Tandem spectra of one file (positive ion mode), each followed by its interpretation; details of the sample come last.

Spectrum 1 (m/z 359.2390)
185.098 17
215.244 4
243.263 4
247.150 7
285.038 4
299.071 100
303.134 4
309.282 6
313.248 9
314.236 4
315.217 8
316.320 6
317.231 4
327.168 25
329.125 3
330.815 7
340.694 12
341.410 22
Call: Reads as siloxane background ion. This scan alone may not settle the call. Estimated probability 0.93. Observed at 11.9 min.

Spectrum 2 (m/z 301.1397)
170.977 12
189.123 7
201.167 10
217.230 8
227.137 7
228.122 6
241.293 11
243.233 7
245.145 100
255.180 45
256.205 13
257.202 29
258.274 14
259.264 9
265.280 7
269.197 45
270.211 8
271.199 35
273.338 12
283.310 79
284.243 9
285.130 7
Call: Ion formula probably C16H22NaO4+. This ion alone may not settle the call. Much of the strong signal is not assigned to this ion. Observed at 11.9 min.

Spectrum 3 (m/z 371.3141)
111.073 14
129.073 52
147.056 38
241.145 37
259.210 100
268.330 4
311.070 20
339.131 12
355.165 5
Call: Ion formula probably C22H43O4+. This scan alone may not settle the call. Much of the strong signal is not assigned to this ion. Observed at 11.8 min.

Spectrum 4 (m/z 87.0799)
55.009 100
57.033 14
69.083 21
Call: Ion formula probably C5H11O+. This scan alone may not settle the call. Much of the strong signal is not assigned to this ion. Observed at 11.9 min.

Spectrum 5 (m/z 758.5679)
443.328 4
478.428 45 C30H56NO3+
479.399 10
496.388 100
497.386 30
498.418 4 C29H56NO5+
502.369 55
503.370 20
504.398 21
505.380 4
520.322 10
521.357 7 C27H54O7P+
522.435 8
575.614 21 C40H79O+
576.569 9 C38H74NO2+
577.586 6
634.723 3
699.646 3
700.816 3
Call: Ion formula probably C42H81NO8P+. This scan alone may not settle the call. Estimated probability 0.76. Observed at 11.8 min.

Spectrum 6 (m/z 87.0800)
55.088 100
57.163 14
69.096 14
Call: The ion is C5H11O+. This scan alone may not settle the call. Much of the strong signal is not assigned to this ion. Observed at 11.9 min.

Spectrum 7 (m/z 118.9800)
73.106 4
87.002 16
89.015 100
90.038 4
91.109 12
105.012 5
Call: Reads as inorganic or metal-containing ion. This scan alone may not settle the call. Estimated probability 0.78. Observed at 11.9 min.

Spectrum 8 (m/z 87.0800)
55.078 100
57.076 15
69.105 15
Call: Ion formula probably C5H11O+. This scan alone may not settle the call. Much of the strong signal is not assigned to this ion. Observed at 12.0 min.

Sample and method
Instrument: LTQ Orbitrap Velos (Thermo Scientific)
Run details: run type: pooled QC
Study: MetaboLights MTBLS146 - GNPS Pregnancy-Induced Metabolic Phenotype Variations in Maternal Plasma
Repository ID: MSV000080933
